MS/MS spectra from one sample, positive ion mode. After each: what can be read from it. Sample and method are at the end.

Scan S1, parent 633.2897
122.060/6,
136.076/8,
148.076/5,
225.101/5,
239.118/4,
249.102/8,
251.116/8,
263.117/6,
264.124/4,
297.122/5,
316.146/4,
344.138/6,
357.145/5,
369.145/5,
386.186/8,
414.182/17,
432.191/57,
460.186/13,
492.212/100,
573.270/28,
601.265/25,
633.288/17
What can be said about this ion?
Ion C34H41N4O8+, likely [M+H]+ of C34H40N4O8; structure open. Class: Tetrapyrroles and derivatives. Retention time: 328 s.
Candidates for C34H40N4O8 [M+H]+, with the chance of each: C=CC1=C(C)C(CC2=NC(=C3c4[nH]c(CC5NC(=O)C(C)=C5CCO)c(C)c4C(=O)C3C(=O)OC)C(CCC(=O)O)C2C)NC1=O (in silico), p=0.15 | COC(=O)C1C(=O)c2c([nH]c(Cc3[nH]c(C=O)c(C)c3CCO)c2C)C1=C1N=C(CC2NC(=O)C(C)=C2C)C(C)C1CCC(=O)O (in silico), p=0.03 | other, p=0.82
Fragment ions: m/z 122.060 C7H8NO+ | m/z 136.076 C8H10NO+ | m/z 148.076 C9H10NO+ | m/z 225.101 C14H13N2O+ | m/z 239.118 C15H15N2O+ | m/z 249.102 C16H13N2O+ | m/z 251.116 C16H15N2O+ | m/z 263.117 C17H15N2O+ | m/z 297.122 C17H17N2O3+ | m/z 344.138 C21H18N3O2+ | m/z 357.145 C19H21N2O5+ | m/z 369.145 C20H21N2O5+ | m/z 386.186 C24H24N3O2+ | m/z 432.191 C25H26N3O4+ | m/z 460.186 C26H26N3O5+ loss of C8H15NO3 | m/z 492.212 C27H30N3O6+ loss of C7H11NO2 | m/z 573.270 C32H37N4O6+ loss of C2H4O2 | m/z 601.265 C33H37N4O7+ loss of CH4O | m/z 633.288 C34H41N4O8+ (precursor)

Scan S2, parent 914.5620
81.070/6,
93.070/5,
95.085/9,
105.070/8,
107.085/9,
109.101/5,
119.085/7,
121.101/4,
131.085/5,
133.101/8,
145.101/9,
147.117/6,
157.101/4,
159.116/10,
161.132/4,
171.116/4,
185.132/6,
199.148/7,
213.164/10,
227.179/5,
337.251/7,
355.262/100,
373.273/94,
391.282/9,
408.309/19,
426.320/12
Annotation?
Fragments with one fitting formula: 159.116 C12H15+, 147.117 C11H15+, 145.101 C11H13+, 133.101 C10H13+, 119.085 C9H11+, 107.085 C8H11+, 105.070 C8H9+, 95.085 C7H11+, 81.070 C6H9+. Retention time: 349 s.

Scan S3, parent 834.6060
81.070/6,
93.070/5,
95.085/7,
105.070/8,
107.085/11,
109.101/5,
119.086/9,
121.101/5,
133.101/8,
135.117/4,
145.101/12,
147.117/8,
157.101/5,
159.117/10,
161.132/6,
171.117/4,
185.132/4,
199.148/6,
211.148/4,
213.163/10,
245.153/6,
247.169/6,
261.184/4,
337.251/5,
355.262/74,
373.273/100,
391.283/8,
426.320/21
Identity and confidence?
Tentatively cholic acid, CC(CCC(=O)O)C1CCC2C3C(O)CC4CC(O)CCC4(C)C3CC(O)C12C (C24H40O5, [2M+NH4]+). This ion alone may not settle the call. Retention time: 348 s.
Fragment ions: m/z 81.070 C6H9+ | m/z 93.070 C7H9+ | m/z 95.085 C7H11+ | m/z 105.070 C8H9+ | m/z 107.085 C8H11+ | m/z 109.101 C8H13+ | m/z 119.086 C9H11+ | m/z 121.101 C9H13+ | m/z 133.101 C10H13+ | m/z 135.117 C10H15+ | m/z 145.101 C11H13+ | m/z 147.117 C11H15+ | m/z 157.101 C12H13+ | m/z 159.117 C12H15+ | m/z 161.132 C12H17+ | m/z 171.117 C13H15+ | m/z 185.132 C14H17+ | m/z 199.148 C15H19+ | m/z 211.148 C16H19+ | m/z 213.163 C16H21+ | m/z 245.153 C16H21O2+ | m/z 247.169 C16H23O2+ | m/z 261.184 C17H25O2+ | m/z 337.251 C24H33O+ | m/z 355.262 C24H35O2+ | m/z 373.273 C24H37O3+ | m/z 391.283 C24H39O4+ | m/z 426.320 C24H44NO5+

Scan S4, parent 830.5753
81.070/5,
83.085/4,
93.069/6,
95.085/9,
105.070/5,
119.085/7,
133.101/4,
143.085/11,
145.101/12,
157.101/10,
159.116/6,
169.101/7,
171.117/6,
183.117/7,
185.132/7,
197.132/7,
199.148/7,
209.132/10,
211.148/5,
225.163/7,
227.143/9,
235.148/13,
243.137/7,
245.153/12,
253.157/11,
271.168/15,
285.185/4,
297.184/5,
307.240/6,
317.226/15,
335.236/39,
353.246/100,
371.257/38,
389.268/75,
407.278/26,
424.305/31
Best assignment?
[2M+NH4]+ of C24H38O5, probably 3-alpha-7-beta-12-keto, CC(CCC(=O)O)C1CCC2C3C(O)CC4CC(O)CCC4(C)C3CC(=O)C12C. Class: Steroids and steroid derivatives. This ion alone may not settle the call. Retention time: 333 s.
Fragment ions: m/z 81.070 C6H9+ | m/z 83.085 C6H11+ | m/z 93.069 C7H9+ | m/z 95.085 C7H11+ | m/z 105.070 C8H9+ | m/z 119.085 C9H11+ | m/z 133.101 C10H13+ | m/z 143.085 C11H11+ | m/z 145.101 C11H13+ | m/z 157.101 C12H13+ | m/z 159.116 C12H15+ | m/z 169.101 C13H13+ | m/z 171.117 C13H15+ | m/z 183.117 C14H15+ | m/z 185.132 C14H17+ | m/z 197.132 C15H17+ | m/z 199.148 C15H19+ | m/z 209.132 C16H17+ | m/z 211.148 C16H19+ | m/z 225.163 C17H21+ | m/z 227.143 C16H19O+ | m/z 235.148 C18H19+ | m/z 243.137 C16H19O2+ | m/z 245.153 C16H21O2+ | m/z 253.157 C18H21O+ | m/z 271.168 C18H23O2+ | m/z 285.185 C19H25O2+ | m/z 297.184 C20H25O2+ | m/z 307.240 C23H31+ | m/z 317.226 C24H29+ | m/z 335.236 C24H31O+ | m/z 353.246 C24H33O2+ | m/z 371.257 C24H35O3+ | m/z 389.268 C24H37O4+ | m/z 407.278 C24H39O5+ | m/z 424.305 C24H42NO5+

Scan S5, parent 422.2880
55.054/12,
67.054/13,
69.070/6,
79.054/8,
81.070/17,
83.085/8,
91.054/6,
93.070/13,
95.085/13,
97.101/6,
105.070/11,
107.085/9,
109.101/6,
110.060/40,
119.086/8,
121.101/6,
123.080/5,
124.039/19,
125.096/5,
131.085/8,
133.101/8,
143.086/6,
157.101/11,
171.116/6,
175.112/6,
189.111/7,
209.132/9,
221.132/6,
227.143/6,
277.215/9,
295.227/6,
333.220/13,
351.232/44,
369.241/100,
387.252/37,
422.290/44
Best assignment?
Best ion formula, uncertain: C24H40NO5+. This scan alone may not settle the call. Retention time: 331 s.
Fragment ions: m/z 55.054 C4H7+ | m/z 67.054 C5H7+ | m/z 69.070 C5H9+ | m/z 79.054 C6H7+ | m/z 81.070 C6H9+ | m/z 83.085 C6H11+ | m/z 91.054 C7H7+ | m/z 93.070 C7H9+ | m/z 95.085 C7H11+ | m/z 97.101 C7H13+ | m/z 105.070 C8H9+ | m/z 107.085 C8H11+ | m/z 109.101 C8H13+ | m/z 119.086 C9H11+ | m/z 121.101 C9H13+ | m/z 123.080 C8H11O+ | m/z 125.096 C8H13O+ | m/z 131.085 C10H11+ | m/z 133.101 C10H13+ | m/z 143.086 C11H11+ | m/z 157.101 C12H13+ | m/z 171.116 C13H15+ | m/z 175.112 C12H15O+ | m/z 189.111 C9H17O4+ | m/z 209.132 C16H17+ | m/z 221.132 C17H17+ | m/z 227.143 C16H19O+ loss of C8H21NO4 | m/z 277.215 C18H29O2+ loss of C6H11NO3 | m/z 295.227 C18H31O3+ loss of C6H9NO2 | m/z 333.220 C24H29O+ loss of H11NO4 | m/z 351.232 C24H31O2+ loss of H9NO3 | m/z 369.241 C24H33O3+ loss of 2 H2O + NH3 | m/z 387.252 C24H35O4+ loss of H2O + NH3 | m/z 422.290 C24H40NO5+ (precursor)

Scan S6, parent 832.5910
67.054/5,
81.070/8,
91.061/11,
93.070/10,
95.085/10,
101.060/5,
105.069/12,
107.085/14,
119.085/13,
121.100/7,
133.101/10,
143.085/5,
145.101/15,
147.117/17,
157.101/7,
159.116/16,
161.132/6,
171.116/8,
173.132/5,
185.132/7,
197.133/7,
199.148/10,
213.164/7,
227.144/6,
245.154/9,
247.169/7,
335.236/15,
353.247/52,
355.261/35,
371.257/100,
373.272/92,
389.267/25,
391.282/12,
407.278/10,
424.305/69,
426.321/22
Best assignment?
Best ion formula, uncertain: C48H82NO10+. Class: Steroids and steroid derivatives. Retention time: 347 s.
Fragment ions: m/z 67.054 C5H7+ | m/z 81.070 C6H9+ | m/z 93.070 C7H9+ | m/z 95.085 C7H11+ | m/z 101.060 C5H9O2+ | m/z 105.069 C8H9+ | m/z 107.085 C8H11+ | m/z 119.085 C9H11+ | m/z 121.100 C9H13+ | m/z 133.101 C10H13+ | m/z 143.085 C11H11+ | m/z 145.101 C11H13+ | m/z 147.117 C11H15+ | m/z 157.101 C12H13+ | m/z 159.116 C12H15+ | m/z 161.132 C12H17+ | m/z 171.116 C13H15+ | m/z 173.132 C13H17+ | m/z 185.132 C14H17+ | m/z 197.133 C15H17+ | m/z 199.148 C15H19+ | m/z 213.164 C16H21+ | m/z 245.154 C16H21O2+ | m/z 247.169 C16H23O2+ | m/z 335.236 C24H31O+ | m/z 353.247 C24H33O2+ | m/z 355.261 C24H35O2+ | m/z 371.257 C24H35O3+ | m/z 373.272 C24H37O3+ | m/z 389.267 C24H37O4+ | m/z 391.282 C24H39O4+ | m/z 407.278 C24H39O5+ | m/z 424.305 C24H42NO5+ | m/z 426.321 C24H44NO5+

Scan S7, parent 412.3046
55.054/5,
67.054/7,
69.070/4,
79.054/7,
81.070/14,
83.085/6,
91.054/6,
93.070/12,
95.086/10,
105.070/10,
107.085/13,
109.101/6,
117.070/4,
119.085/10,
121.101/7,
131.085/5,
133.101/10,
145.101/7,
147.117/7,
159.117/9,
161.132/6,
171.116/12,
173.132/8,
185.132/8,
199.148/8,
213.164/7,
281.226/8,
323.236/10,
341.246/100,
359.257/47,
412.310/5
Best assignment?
[M+NH4]+ of C23H38O5; probably Norcholic acid, CC(CC(=O)O)C1CCC2C3C(O)CC4CC(O)CCC4(C)C3CC(O)C12C or a near isomer. Class: Steroids and steroid derivatives. Retention time: 333 s.
Candidates for C23H38O5 [M+NH4]+, with the chance of each: Norcholic acid, CC(CC(=O)O)C1CCC2C3C(O)CC4CC(O)CCC4(C)C3CC(O)C12C, p=0.14 | CC(CCC(=O)O)C1CCC2C1C(O)CC1C2C(O)CC2CC(O)CCC21C, p=0.06 | Noravicholic acid, CC(CC(=O)O)C1C(O)CC2C3C(O)CC4CC(O)CCC4(C)C3CCC21C, p=0.04 | CC(CCC(=O)O)C1CCC2C3C(O)CC4CC(O)CCC4C3CC(O)C12C, p=0.04 | CC12CCC(O)CC1CC(O)C1C2CC(O)C2(C)C(CCCC(=O)O)CCC12, p=0.04 | other, p=0.68
Fragment ions: m/z 55.054 C4H7+ | m/z 67.054 C5H7+ | m/z 69.070 C5H9+ | m/z 79.054 C6H7+ | m/z 81.070 C6H9+ | m/z 83.085 C6H11+ | m/z 91.054 C7H7+ | m/z 93.070 C7H9+ | m/z 95.086 C7H11+ | m/z 105.070 C8H9+ | m/z 107.085 C8H11+ | m/z 109.101 C8H13+ | m/z 117.070 C9H9+ | m/z 119.085 C9H11+ | m/z 121.101 C9H13+ | m/z 131.085 C10H11+ | m/z 133.101 C10H13+ | m/z 145.101 C11H13+ | m/z 147.117 C11H15+ | m/z 159.117 C12H15+ | m/z 161.132 C12H17+ | m/z 171.116 C13H15+ | m/z 173.132 C13H17+ | m/z 185.132 C14H17+ | m/z 199.148 C15H19+ | m/z 213.164 C16H21+ loss of C7H21NO5 | m/z 281.226 C21H29+ loss of C2H13NO5 | m/z 323.236 C23H31O+ loss of H11NO4 | m/z 341.246 C23H33O2+ loss of H9NO3 | m/z 359.257 C23H35O3+ loss of 2 H2O + NH3 | m/z 412.310 C23H42NO5+ (precursor)

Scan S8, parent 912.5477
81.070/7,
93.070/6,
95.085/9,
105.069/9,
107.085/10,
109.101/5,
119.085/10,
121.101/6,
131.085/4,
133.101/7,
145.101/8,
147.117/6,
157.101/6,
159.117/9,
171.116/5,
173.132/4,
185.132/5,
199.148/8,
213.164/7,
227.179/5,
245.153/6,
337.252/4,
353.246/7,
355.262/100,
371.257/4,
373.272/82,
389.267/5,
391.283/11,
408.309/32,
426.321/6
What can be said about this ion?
Fragments with one fitting formula: 171.116 C13H15+, 159.117 C12H15+, 157.101 C12H13+, 147.117 C11H15+, 145.101 C11H13+, 133.101 C10H13+, 121.101 C9H13+, 119.085 C9H11+, 107.085 C8H11+, 105.069 C8H9+, 95.085 C7H11+, 93.070 C7H9+, 81.070 C6H9+. Retention time: 332 s.

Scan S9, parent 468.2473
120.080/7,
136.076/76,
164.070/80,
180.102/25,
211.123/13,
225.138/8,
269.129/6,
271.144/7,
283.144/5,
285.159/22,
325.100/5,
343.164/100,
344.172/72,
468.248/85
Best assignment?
Tentative formulas, best first: C26H34N3O5+ 0.13. Fragments with one fitting formula: 136.076 C8H10NO+, 120.080 C8H10N+. Retention time: 347 s.

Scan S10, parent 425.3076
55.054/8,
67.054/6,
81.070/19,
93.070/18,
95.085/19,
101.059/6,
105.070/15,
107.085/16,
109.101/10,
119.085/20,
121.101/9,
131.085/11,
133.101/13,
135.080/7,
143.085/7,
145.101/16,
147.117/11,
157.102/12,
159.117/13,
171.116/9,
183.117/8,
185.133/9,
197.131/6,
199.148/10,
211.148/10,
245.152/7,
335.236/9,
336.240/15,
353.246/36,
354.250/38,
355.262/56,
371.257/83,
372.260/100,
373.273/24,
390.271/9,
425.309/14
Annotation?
The ion is C24H42NO5+. Class: Steroids and steroid derivatives. The selected precursor is its M+1 isotope peak. Retention time: 348 s.

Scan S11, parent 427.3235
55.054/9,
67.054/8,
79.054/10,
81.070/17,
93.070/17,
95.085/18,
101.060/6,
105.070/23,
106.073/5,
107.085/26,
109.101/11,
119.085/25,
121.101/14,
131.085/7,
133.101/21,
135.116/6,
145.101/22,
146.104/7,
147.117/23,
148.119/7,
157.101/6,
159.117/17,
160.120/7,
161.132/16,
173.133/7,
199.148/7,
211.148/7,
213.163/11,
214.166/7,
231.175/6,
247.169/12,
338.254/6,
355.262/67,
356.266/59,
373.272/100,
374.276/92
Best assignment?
Tentatively cholic acid, CC(CCC(=O)O)C1CCC2C3C(O)CC4CC(O)CCC4(C)C3CC(O)C12C (C24H40O5, [M+NH4]+). Class: Steroids and steroid derivatives. The selected precursor is its M+1 isotope peak. Retention time: 346 s.

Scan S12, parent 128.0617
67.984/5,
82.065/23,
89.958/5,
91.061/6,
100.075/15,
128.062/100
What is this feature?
Not annotated. Retention time: 350 s.

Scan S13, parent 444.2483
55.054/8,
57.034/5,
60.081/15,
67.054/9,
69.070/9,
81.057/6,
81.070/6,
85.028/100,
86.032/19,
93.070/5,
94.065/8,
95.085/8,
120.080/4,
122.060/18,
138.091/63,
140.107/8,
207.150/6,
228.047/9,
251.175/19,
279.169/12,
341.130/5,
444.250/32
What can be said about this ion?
Tentative formulas, best first: C24H34N3O5+ 0.37. Fragments with one fitting formula: 140.107 C8H14NO+, 138.091 C8H12NO+, 122.060 C7H8NO+, 95.085 C7H11+, 94.065 C6H8N+, 85.028 C4H5O2+, 81.070 C6H9+, 69.070 C5H9+, 67.054 C5H7+, 60.081 C3H10N+, 57.034 C3H5O+, 55.054 C4H7+. Retention time: 343 s.

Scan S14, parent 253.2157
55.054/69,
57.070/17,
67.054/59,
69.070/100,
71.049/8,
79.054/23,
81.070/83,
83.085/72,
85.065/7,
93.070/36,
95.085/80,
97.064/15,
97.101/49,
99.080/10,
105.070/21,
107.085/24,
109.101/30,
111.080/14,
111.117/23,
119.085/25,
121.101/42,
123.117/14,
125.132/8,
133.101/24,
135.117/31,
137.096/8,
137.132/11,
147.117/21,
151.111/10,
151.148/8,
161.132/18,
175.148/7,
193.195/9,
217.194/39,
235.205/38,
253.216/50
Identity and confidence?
Tentatively the lipid FA 16:1;O (C16H30O3, [M+H-H2O]+). Retention time: 328 s.
Fragment ions: m/z 55.054 C4H7+ loss of C12H22O2 | m/z 57.070 C4H9+ loss of C12H20O2 | m/z 67.054 C5H7+ loss of C11H22O2 | m/z 69.070 C5H9+ loss of C11H20O2 | m/z 71.049 C4H7O+ loss of C12H22O | m/z 79.054 C6H7+ loss of C10H22O2 | m/z 81.070 C6H9+ loss of C10H20O2 | m/z 83.085 C6H11+ loss of C10H18O2 | m/z 85.065 C5H9O+ loss of C11H20O | m/z 93.070 C7H9+ loss of C9H20O2 | m/z 95.085 C7H11+ loss of C9H18O2 | m/z 97.064 C6H9O+ loss of C10H20O | m/z 97.101 C7H13+ loss of C9H16O2 | m/z 99.080 C6H11O+ loss of C10H18O | m/z 105.070 C8H9+ loss of C8H20O2 | m/z 107.085 C8H11+ loss of C8H18O2 | m/z 109.101 C8H13+ loss of C8H16O2 | m/z 111.080 C7H11O+ loss of C9H18O | m/z 111.117 C8H15+ loss of C8H14O2 | m/z 119.085 C9H11+ loss of C7H18O2 | m/z 121.101 C9H13+ loss of C7H16O2 | m/z 123.117 C9H15+ loss of C7H14O2 | m/z 125.132 C9H17+ loss of C7H12O2 | m/z 133.101 C10H13+ loss of C6H16O2 | m/z 135.117 C10H15+ loss of C6H14O2 | m/z 137.096 C9H13O+ loss of C7H16O | m/z 137.132 C10H17+ loss of C6H12O2 | m/z 151.111 C10H15O+ loss of C6H14O | m/z 151.148 C11H19+ loss of C5H10O2 | m/z 175.148 C13H19+ loss of C3H10O2 | m/z 193.195 C14H25+ loss of C2H4O2 | m/z 217.194 C16H25+ loss of 2 H2O | m/z 235.205 C16H27O+ loss of H2O | m/z 253.216 C16H29O2+ (precursor)

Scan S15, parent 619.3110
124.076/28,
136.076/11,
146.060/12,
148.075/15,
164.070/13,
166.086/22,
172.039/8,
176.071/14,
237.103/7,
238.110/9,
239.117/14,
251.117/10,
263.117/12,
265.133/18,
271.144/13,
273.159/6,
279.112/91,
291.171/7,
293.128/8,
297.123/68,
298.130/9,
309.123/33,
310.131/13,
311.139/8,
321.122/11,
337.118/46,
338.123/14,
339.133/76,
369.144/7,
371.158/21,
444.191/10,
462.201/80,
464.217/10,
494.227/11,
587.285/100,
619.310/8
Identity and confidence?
Ion C34H43N4O7+, likely [M+H]+ of C34H42N4O7; structure open. Retention time: 328 s.
Candidates for C34H42N4O7 [M+H]+, with the chance of each: CCC1=C(C)C(Cc2[nH]c(C3c4[nH]c(CC5NC(=O)C(C)=C5CC)c(C)c4C(=O)C3C(=O)OC)c(CCC(=O)O)c2C)NC1=O (in silico), p=0.13 | other, p=0.87
Fragment ions: m/z 124.076 C7H10NO+ | m/z 136.076 C8H10NO+ | m/z 146.060 C9H8NO+ | m/z 148.075 C9H10NO+ | m/z 164.070 C9H10NO2+ | m/z 166.086 C9H12NO2+ | m/z 172.039 C10H6NO2+ | m/z 176.071 C10H10NO2+ | m/z 237.103 C15H13N2O+ | m/z 239.117 C15H15N2O+ | m/z 251.117 C16H15N2O+ | m/z 263.117 C17H15N2O+ | m/z 265.133 C17H17N2O+ | m/z 271.144 C16H19N2O2+ | m/z 273.159 C16H21N2O2+ | m/z 279.112 C17H15N2O2+ | m/z 291.171 C16H23N2O3+ | m/z 293.128 C18H17N2O2+ | m/z 297.123 C17H17N2O3+ | m/z 309.123 C18H17N2O3+ | m/z 310.131 C18H18N2O3+• | m/z 311.139 C18H19N2O3+ | m/z 321.122 C19H17N2O3+ | m/z 337.118 C19H17N2O4+ | m/z 339.133 C19H19N2O4+ | m/z 369.144 C20H21N2O5+ | m/z 371.158 C20H23N2O5+ | m/z 444.191 C26H26N3O4+ loss of C8H17NO3 | m/z 462.201 C26H28N3O5+ loss of C8H15NO2 | m/z 464.217 C26H30N3O5+ loss of C8H13NO2 | m/z 494.227 C27H32N3O6+ loss of C7H11NO | m/z 587.285 C33H39N4O6+ loss of CH4O | m/z 619.310 C34H43N4O7+ (precursor)

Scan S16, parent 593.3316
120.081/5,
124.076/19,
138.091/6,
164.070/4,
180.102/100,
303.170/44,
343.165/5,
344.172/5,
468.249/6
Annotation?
[M+H]+ of C33H44N4O6, probably Urobilinogen, CCC1=C(C)C(Cc2[nH]c(Cc3[nH]c(CC4NC(=O)C(C)=C4CC)c(C)c3CCC(=O)O)c(CCC(=O)O)c2C)NC1=O. Class: Tetrapyrroles and derivatives. Retention time: 343 s.
Candidates for C33H44N4O6 [M+H]+, with the chance of each: Urobilinogen, CCC1=C(C)C(Cc2[nH]c(Cc3[nH]c(CC4NC(=O)C(C)=C4CC)c(C)c3CCC(=O)O)c(CCC(=O)O)c2C)NC1=O, p=0.71 | CCC1=C(C)C(Cc2[nH]c(Cc3[nH]c(CC4NC(=O)C(CC)=C4C)c(C)c3CCC(=O)O)c(CCC(=O)O)c2C)NC1=O, p=0.06 | other, p=0.23
Fragment ions: m/z 120.081 C8H10N+ | m/z 124.076 C7H10NO+ | m/z 138.091 C8H12NO+ | m/z 164.070 C9H10NO2+ | m/z 180.102 C10H14NO2+ | m/z 303.170 C17H23N2O3+ | m/z 343.165 C19H23N2O4+ | m/z 468.249 C26H34N3O5+ loss of C7H11NO

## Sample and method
Species: Mus musculus
MS platform: Q Exactive
Sample: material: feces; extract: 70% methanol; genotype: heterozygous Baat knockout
Project: BAAT knockout mouse metabolome
MassIVE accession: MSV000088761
